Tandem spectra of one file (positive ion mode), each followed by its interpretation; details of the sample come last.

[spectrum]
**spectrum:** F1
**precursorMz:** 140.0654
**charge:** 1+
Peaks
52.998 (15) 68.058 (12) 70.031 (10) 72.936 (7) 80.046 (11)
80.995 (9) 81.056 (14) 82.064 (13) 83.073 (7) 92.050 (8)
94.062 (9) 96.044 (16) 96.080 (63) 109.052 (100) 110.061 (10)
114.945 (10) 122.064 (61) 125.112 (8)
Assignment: Losses from the precursor: C2H4O2 to 80.046. Formula: undetermined. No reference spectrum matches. Elutes at 22 s.

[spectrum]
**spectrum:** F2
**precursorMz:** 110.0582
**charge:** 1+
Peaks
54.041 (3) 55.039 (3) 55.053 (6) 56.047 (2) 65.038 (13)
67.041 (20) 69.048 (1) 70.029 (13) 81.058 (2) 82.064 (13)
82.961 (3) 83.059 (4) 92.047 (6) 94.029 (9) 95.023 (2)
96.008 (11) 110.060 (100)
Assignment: Ion C6H8NO+, likely [M+H]+ of C6H7NO; structure open. Elutes at 23 s.
Peaks:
55.053: C4H7+ (C2HNO lost)
65.038: C5H5+ (CH3NO lost)
70.029: C3H4NO+ (C3H4 lost)
82.064: C5H8N+ (CO lost)
94.029: C5H4NO+ (CH4 lost)
110.060: C6H8NO+ (precursor)
Structure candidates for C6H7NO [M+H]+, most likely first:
17% 6-Methyl-3-hydroxypyridine, Cc1ccc(O)cn1
6% 1-Methyl-2-pyridone, Cn1ccccc1=O
77% something else

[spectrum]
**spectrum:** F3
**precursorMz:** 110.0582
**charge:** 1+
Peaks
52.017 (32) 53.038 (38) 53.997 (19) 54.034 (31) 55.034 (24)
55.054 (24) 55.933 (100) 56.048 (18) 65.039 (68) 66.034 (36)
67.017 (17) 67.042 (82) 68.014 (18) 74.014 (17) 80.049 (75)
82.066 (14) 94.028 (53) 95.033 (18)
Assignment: Losses from the precursor: CH2O to 80.049, C4H8 to 53.997. Small ions: 55.054 C4H7+, 54.034 C3H4N+, 52.017 C3H2N+. Formula: undetermined. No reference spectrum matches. Elutes at 28 s.

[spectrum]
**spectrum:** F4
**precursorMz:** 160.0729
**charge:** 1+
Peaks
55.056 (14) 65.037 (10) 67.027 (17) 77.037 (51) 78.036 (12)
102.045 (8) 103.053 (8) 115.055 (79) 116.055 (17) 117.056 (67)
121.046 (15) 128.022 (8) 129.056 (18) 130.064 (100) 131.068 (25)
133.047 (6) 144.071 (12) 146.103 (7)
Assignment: Composition C8H11NNaO+; not identified further. Another ion of the same compound would help confirm this. Elutes at 26 s.

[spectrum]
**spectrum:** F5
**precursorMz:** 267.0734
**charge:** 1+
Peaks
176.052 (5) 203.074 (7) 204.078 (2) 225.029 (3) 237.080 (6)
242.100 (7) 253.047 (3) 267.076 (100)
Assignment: Best ion formula, uncertain: C10H16N2NaO3S+. A better scan would help confirm this. Elutes at 26 s.

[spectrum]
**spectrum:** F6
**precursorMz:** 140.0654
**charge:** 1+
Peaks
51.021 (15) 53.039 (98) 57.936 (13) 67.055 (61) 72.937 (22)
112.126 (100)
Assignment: Small ions: 67.055 C5H7+. Formula: undetermined. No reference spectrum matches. Elutes at 7 s.

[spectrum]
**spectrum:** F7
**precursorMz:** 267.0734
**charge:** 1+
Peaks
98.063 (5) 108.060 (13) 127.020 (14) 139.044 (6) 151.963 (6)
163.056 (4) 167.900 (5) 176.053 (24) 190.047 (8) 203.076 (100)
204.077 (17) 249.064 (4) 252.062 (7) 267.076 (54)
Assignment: Best ion formula, uncertain: C10H16N2NaO3S+. A better scan would help confirm this. Elutes at 25 s.

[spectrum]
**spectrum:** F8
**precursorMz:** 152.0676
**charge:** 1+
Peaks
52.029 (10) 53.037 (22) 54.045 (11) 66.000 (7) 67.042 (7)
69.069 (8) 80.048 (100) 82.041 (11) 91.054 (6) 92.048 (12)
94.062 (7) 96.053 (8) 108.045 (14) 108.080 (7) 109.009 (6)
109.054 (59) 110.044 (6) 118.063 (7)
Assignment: Ion C6H11NNaO2+, likely [M+Na]+ of C6H11NO2; structure open. A better scan would help confirm this. Elutes at 23 s.
Peaks:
69.069: C5H9+ (CH2NNaO2 lost)
80.048: C5H6N+ (CH5NaO2 lost)
92.048: C4H7NNa+ (C2H4O2 lost)
94.062: C4H9NNa+ (C2H2O2 lost)
108.080: C5H11NNa+ (CO2 lost)

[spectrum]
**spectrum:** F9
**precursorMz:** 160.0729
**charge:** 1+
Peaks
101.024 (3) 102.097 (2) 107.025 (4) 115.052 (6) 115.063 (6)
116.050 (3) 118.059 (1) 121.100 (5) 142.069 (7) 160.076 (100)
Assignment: Losses from the precursor: CH3NO to 115.052. Small ions: 116.050 C8H6N+. Formula: undetermined. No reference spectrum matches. Elutes at 26 s.

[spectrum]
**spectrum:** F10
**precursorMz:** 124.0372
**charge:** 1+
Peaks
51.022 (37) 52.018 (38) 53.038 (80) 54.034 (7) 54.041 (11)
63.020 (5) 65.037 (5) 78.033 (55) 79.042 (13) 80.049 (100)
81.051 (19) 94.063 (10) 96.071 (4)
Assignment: [M+H]+ of C6H5NO2, probably nicotinic acid, O=C(O)c1cccnc1. Elutes at 28 s.
Peaks:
51.022: C4H3+ (C2H3NO2 lost)
52.018: C3H2N+ (C3H4O2 lost)
53.038: C4H5+ (C2HNO2 lost)
54.034: C3H4N+ (C3H2O2 lost)
65.037: C5H5+ (CHNO2 lost)
78.033: C5H4N+ (CH2O2 lost)
80.049: C5H6N+ (CO2 lost)
Structure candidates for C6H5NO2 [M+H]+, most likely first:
78% nicotinic acid, O=C(O)c1cccnc1
4% 1H-pyrrolo[1,2-c][1,3]oxazol-3-one, O=C1OCc2cccn21
18% something else

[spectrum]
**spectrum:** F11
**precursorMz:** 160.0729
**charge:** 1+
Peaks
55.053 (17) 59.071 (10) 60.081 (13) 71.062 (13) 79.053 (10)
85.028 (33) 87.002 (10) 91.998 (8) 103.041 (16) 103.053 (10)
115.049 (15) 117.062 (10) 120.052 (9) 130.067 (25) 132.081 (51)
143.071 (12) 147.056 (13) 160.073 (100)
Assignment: Best ion formula, uncertain: C8H11NNaO+. A better scan would help confirm this. Elutes at 26 s.

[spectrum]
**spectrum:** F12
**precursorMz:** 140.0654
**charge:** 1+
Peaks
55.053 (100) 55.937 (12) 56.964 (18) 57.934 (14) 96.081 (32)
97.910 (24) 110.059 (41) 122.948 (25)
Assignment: Small ions: 55.053 C4H7+. Formula: undetermined. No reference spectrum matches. Elutes at 17 s.

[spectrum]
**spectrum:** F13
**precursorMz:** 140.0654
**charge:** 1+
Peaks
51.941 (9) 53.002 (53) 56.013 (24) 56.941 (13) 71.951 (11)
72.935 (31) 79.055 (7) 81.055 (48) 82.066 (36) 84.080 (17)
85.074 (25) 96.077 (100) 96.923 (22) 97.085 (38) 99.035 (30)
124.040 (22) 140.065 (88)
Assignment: Small ions: 84.080 C5H10N+, 79.055 C6H7+. Formula: undetermined. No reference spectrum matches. Elutes at 7 s.

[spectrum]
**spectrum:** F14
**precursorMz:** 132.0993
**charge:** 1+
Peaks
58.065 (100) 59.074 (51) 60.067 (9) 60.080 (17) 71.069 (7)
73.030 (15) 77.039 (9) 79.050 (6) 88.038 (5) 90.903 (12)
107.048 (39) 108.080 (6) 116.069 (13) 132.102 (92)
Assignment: Small ions: 116.069 C5H10NO2+, 58.065 C3H8N+. Formula: undetermined. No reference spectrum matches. Elutes at 17 s.

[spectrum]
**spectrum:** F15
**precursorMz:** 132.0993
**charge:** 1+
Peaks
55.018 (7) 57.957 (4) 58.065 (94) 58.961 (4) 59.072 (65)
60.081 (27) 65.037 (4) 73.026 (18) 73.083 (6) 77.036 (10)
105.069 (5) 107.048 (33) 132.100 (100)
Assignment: Losses from the precursor: C3H9N to 73.026. Small ions: 60.081 C3H10N+, 58.065 C3H8N+. Formula: undetermined. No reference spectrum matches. Elutes at 4 s.

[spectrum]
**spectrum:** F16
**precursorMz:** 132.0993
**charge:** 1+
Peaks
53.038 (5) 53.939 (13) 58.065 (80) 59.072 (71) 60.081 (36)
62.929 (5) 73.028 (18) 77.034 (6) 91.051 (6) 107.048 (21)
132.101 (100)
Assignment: Small ions: 60.081 C3H10N+, 58.065 C3H8N+. Formula: undetermined. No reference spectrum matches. Elutes at 15 s.

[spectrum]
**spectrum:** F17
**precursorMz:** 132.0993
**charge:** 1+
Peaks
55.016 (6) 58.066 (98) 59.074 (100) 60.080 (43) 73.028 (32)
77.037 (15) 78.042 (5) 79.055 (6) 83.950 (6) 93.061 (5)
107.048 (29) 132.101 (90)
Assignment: Small ions: 60.080 C3H10N+, 58.066 C3H8N+. Formula: undetermined. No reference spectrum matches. Elutes at 8 s.

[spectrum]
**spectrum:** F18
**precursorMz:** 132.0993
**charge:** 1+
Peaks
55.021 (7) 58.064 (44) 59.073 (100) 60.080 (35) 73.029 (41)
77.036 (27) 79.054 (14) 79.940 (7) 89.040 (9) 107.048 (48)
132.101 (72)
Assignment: Small ions: 60.080 C3H10N+, 58.064 C3H8N+. Formula: undetermined. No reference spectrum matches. Elutes at 19 s.

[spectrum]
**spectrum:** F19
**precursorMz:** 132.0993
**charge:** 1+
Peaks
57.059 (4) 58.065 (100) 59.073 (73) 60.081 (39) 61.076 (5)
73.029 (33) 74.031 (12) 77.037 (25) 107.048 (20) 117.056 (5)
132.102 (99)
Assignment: Small ions: 60.081 C3H10N+, 58.065 C3H8N+. Formula: undetermined. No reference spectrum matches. Elutes at 6 s.

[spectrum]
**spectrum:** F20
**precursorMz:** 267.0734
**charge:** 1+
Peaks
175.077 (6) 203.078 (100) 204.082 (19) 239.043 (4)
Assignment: Best ion formula, uncertain: C10H16N2NaO3S+. A better scan would help confirm this. Elutes at 24 s.
Peaks:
175.077: C8H15O2S+ (C2HN2NaO lost)
203.078: C9H12N2NaO2+ (CH4OS lost)
239.043: C8H12N2NaO3S+ (C2H4 lost)
Structure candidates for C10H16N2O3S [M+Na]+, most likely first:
22% Cyclo(L-Pro-OMet), C[S+]([O-])CCC1NC(=O)C2CCCN2C1=O
78% something else

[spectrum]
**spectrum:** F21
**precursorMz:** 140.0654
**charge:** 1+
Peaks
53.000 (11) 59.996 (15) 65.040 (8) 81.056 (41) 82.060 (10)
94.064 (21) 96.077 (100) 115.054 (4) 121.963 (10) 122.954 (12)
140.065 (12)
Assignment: Best ion formula, uncertain: C5H11NNaO2+. Elutes at 15 s.
Peaks:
65.040: C5H5+ (H6NNaO2 lost)
96.077: C4H11NNa+ (CO2 lost)
Structure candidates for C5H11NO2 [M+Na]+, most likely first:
13% Isovaline, CCC(C)(N)C(=O)O
87% something else

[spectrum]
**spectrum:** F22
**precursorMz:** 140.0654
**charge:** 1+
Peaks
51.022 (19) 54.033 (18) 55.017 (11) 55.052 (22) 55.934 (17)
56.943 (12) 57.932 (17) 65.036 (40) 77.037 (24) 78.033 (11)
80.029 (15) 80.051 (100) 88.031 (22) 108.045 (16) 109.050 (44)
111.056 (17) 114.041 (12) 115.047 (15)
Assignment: Formula: undetermined. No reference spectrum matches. Elutes at 22 s.

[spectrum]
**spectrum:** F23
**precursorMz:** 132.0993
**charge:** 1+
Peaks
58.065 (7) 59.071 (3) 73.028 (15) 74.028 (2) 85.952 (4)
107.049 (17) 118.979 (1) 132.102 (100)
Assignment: Small ions: 58.065 C3H8N+. Formula: undetermined. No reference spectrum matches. Elutes at 19 s.

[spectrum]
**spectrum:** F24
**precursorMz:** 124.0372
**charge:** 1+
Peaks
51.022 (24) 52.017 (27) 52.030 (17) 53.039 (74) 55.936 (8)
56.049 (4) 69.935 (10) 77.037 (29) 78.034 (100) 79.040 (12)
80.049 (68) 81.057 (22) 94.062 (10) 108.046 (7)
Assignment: [M+H]+ of C6H5NO2, probably nicotinic acid, O=C(O)c1cccnc1. Elutes at 26 s.
Peaks:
51.022: C4H3+ (C2H3NO2 lost)
52.017: C3H2N+ (C3H4O2 lost)
53.039: C4H5+ (C2HNO2 lost)
78.034: C5H4N+ (CH2O2 lost)
80.049: C5H6N+ (CO2 lost)
Structure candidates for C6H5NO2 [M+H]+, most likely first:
78% nicotinic acid, O=C(O)c1cccnc1
4% 1H-pyrrolo[1,2-c][1,3]oxazol-3-one, O=C1OCc2cccn21
18% something else

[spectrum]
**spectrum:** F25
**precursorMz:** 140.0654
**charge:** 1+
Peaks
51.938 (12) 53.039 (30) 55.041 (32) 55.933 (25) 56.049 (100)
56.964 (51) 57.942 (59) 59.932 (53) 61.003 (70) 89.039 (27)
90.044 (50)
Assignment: Formula: undetermined. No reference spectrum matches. Elutes at 13 s.

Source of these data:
Sample origin: Antarctic bacteria
Instrument: Agilent QTOF
Run details: medium: R2YE; treatment: sodium nitroprusside (SNP)
Data set: Genomic and metabolomic analysis of Antarctic bacteria revealed culture and elicitation conditions for the production of antimicrobial compounds
